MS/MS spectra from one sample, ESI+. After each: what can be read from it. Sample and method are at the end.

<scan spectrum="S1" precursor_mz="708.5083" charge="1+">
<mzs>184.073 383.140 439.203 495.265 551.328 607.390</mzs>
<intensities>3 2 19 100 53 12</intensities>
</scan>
Ranked ion formulas (unconfirmed): C44H71NO4P+ (score 0.17, explains 100%). Eluted at 3632 s.

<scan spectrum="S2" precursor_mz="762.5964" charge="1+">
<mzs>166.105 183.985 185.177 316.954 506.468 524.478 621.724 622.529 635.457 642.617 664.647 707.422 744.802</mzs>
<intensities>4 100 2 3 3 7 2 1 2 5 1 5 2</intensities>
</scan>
Tentative composition C42H85NO8P+. A better scan would help confirm this. Much of the strong signal is not assigned to this ion. Eluted at 3620 s.

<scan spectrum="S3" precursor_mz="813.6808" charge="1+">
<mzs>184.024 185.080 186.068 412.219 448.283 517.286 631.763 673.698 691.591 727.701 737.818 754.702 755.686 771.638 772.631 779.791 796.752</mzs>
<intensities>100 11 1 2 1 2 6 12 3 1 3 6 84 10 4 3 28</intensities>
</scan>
Tentative composition C47H94N2O6P+. A better scan would help confirm this. Eluted at 3589 s.

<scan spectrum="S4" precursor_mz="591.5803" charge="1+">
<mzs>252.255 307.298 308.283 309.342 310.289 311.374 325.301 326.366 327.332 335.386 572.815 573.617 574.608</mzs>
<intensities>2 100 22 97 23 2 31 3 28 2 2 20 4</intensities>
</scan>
Tentative composition C38H75N2O2+. A better scan would help confirm this. Eluted at 3636 s.

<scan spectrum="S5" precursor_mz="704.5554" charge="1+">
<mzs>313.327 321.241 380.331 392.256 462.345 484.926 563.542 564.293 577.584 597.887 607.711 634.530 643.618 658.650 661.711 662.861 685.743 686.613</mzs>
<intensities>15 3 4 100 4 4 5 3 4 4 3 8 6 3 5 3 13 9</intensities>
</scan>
Tentative composition C39H79NO7P+. Class: Glycerophospholipids. (p = 0.74). Eluted at 3634 s.
Annotated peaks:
  m/z 392.256 C19H39NO5P+
  m/z 380.331 C27H42N+

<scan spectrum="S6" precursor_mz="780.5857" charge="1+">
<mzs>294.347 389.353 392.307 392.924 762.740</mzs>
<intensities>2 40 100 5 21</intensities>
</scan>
Likely the lipid PE 40:3 (C45H84NO8P, [M+H-H2O]+). (p = 0.80). Eluted at 3581 s.

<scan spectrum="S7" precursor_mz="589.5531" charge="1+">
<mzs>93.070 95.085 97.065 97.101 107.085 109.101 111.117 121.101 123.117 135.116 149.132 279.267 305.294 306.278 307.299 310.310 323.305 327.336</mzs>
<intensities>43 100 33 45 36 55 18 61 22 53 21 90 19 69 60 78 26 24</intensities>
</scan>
Tentative composition C39H73O3+. (p = 0.59). Eluted at 3590 s.
Annotated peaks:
  m/z 307.299 C21H39O+
  m/z 279.267 C19H35O+
  m/z 149.132 C11H17+
  m/z 135.116 C10H15+
  m/z 123.117 C9H15+
  m/z 121.101 C9H13+
  m/z 111.117 C8H15+
  m/z 109.101 C8H13+
  m/z 107.085 C8H11+
  m/z 97.101 C7H13+
  m/z 97.065 C6H9O+
  m/z 95.085 C7H11+
  m/z 93.070 C7H9+

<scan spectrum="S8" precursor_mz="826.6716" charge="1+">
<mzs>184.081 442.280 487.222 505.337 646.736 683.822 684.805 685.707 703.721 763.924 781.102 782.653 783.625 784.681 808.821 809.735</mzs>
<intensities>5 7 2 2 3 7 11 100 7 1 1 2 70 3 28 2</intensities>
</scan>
Tentative composition C48H92NO9+. This ion alone may not settle the call. Eluted at 3601 s.

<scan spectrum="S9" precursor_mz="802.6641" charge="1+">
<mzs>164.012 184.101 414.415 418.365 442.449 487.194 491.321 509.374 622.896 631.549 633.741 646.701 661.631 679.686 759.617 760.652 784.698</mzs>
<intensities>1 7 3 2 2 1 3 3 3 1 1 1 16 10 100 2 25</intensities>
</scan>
Tentative composition C46H93NO7P+. A better scan would help confirm this. Eluted at 3626 s.

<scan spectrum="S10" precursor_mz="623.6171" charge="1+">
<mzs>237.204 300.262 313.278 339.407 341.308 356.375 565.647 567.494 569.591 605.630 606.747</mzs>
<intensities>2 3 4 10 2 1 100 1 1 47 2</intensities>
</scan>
Reads as inorganic or metal-containing ion. A better scan would help confirm this. (p = 0.78). Eluted at 3593 s.

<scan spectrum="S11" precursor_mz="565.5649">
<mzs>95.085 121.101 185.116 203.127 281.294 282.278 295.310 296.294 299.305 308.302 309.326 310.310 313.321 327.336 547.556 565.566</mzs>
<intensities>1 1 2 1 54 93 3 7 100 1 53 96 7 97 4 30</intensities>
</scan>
[M+H]+ of C36H72N2O2; probably N-[2-(hexadecanoylamino)ethyl]octadecanamide, CCCCCCCCCCCCCCCCCC(=O)NCCNC(=O)CCCCCCCCCCCCCCC or a near isomer. (p = 0.72). Eluted at 3580 s.
Chance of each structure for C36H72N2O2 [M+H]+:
  N-[2-(hexadecanoylamino)ethyl]octadecanamide, CCCCCCCCCCCCCCCCCC(=O)NCCNC(=O)CCCCCCCCCCCCCCC 72%
  other 28%
Annotated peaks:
  m/z 565.566 precursor
  m/z 327.336 C20H43N2O+
  m/z 313.321 C19H41N2O+
  m/z 310.310 C20H40NO+
  m/z 309.326 C20H41N2+
  m/z 299.305 C18H39N2O+
  m/z 296.294 C19H38NO+
  m/z 282.278 C18H36NO+
  m/z 281.294 C18H37N2+

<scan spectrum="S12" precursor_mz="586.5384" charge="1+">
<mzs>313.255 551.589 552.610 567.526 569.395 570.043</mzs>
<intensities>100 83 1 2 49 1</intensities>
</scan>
Ion formula C35H72NO5+; adduct and structure open. A better scan would help confirm this. Much of the strong signal is not assigned to this ion. Eluted at 3641 s.

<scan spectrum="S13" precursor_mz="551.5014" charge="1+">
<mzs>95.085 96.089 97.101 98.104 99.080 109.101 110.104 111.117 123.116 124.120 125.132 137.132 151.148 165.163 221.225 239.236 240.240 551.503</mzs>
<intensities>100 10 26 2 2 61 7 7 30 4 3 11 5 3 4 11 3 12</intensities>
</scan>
Ion formula C35H67O4+; adduct and structure open. Class: Glycerolipids. (p = 1.00). Eluted at 3642 s.
Annotated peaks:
  m/z 551.503 precursor
  m/z 239.236 C16H31O+
  m/z 151.148 C11H19+
  m/z 137.132 C10H17+
  m/z 123.116 C9H15+
  m/z 111.117 C8H15+
  m/z 109.101 C8H13+
  m/z 97.101 C7H13+
  m/z 95.085 C7H11+

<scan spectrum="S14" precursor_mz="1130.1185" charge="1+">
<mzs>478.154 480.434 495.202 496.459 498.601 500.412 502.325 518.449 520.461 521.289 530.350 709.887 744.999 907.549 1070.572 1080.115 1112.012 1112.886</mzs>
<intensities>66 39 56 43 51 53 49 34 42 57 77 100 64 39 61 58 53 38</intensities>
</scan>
Tentative composition C72H145N4O4+. This ion alone may not settle the call. Eluted at 3601 s.

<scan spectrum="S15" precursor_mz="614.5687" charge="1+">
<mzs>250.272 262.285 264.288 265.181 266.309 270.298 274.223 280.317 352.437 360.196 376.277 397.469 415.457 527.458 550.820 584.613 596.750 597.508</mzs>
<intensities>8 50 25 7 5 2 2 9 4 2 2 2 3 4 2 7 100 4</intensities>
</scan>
Tentative composition C37H76NO5+. A better scan would help confirm this. Eluted at 3645 s.

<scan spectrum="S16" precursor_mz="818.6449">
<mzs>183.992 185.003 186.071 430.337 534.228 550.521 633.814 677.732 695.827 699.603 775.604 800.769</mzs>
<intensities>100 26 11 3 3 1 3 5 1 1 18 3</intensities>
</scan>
Ion formula C47H89NNaO8+; adduct and structure open. This ion alone may not settle the call. Eluted at 3588 s.

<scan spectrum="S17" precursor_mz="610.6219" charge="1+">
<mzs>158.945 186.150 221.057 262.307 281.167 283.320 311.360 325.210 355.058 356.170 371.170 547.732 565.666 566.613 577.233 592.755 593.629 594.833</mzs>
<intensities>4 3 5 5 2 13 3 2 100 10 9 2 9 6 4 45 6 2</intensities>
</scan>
Reads as siloxane background ion. A better scan would help confirm this. (p = 0.93). Eluted at 3594 s.

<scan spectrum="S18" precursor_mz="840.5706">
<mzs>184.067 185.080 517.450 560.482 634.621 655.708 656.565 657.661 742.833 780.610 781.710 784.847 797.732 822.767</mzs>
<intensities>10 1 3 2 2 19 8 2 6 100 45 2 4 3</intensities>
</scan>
Tentative composition C46H83NO10P+. Much of the strong signal is not assigned to this ion. Eluted at 3630 s.

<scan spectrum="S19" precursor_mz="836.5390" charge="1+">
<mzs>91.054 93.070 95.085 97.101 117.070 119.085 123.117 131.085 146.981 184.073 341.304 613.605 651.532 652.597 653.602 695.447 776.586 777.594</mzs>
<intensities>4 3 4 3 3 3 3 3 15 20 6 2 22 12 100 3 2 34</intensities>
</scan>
Ion formula C46H79NO10P+; adduct and structure open. Much of the strong signal is not assigned to this ion. Eluted at 3596 s.

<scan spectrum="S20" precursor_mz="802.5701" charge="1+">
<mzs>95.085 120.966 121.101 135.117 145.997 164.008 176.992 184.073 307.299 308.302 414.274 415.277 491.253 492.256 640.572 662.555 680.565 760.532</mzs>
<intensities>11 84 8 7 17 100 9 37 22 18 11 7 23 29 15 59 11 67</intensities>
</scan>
Tentative composition C45H82NNaO7P+. A better scan would help confirm this. Eluted at 3577 s.

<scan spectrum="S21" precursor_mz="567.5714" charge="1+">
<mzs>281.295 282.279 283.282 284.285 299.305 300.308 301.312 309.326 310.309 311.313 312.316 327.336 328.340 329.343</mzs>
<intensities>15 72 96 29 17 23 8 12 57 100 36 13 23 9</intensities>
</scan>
Ion formula C36H73N2O2+; adduct and structure open. What was isolated is the M+2 isotope of that ion. Eluted at 3598 s.

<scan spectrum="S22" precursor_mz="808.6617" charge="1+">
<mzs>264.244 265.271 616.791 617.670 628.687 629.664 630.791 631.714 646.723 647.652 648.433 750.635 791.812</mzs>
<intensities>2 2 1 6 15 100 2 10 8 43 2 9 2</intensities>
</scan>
Ion formula C48H90NO8+; adduct and structure open. A better scan would help confirm this. Eluted at 3605 s.

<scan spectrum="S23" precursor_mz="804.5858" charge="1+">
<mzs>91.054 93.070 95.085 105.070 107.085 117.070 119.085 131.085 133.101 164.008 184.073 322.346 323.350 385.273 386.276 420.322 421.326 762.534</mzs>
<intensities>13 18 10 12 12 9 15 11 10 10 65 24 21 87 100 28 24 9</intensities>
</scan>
Ion formula C47H83NO7P+; adduct and structure open. Class: Glycerophospholipids. (p = 1.00). Eluted at 3587 s.
Annotated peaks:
  m/z 420.322 C22H47NO4P+
  m/z 385.273 C25H37O3+
  m/z 322.346 C22H44N+
  m/z 184.073 C5H15NO4P+
  m/z 133.101 C10H13+
  m/z 131.085 C10H11+
  m/z 119.085 C9H11+
  m/z 117.070 C9H9+
  m/z 107.085 C8H11+
  m/z 105.070 C8H9+
  m/z 95.085 C7H11+
  m/z 93.070 C7H9+
  m/z 91.054 C7H7+

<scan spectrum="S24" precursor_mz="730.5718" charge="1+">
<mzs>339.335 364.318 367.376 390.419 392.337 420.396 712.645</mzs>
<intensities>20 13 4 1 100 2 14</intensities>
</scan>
Ion formula C41H81NO7P+; adduct and structure open. A better scan would help confirm this. Eluted at 3641 s.

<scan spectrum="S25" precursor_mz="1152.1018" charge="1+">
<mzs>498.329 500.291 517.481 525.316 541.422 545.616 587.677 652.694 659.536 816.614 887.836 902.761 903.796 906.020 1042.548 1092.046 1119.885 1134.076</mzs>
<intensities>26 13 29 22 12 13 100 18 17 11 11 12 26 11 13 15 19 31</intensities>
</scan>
Ion formula C72H144N4NaO4+; adduct and structure open. This ion alone may not settle the call. Much of the strong signal is not assigned to this ion. Eluted at 3602 s.

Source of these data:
Sample origin: Mus musculus
Mass spectrometer: LTQ Orbitrap Velos
Preparation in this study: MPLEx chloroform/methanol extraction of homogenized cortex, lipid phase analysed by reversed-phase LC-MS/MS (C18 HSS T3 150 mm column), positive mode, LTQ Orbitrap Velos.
Sample: material: brain cortex; treatment: mock (PBS); strain: C57BL/6J; time: 6 days; method: LC-MS/MS lipidomics, positive mode, C18 150 mm; extract: MPLEx chloroform/methanol, lipid phase
Study: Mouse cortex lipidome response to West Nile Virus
Tags: omics, lipidomics, WNV
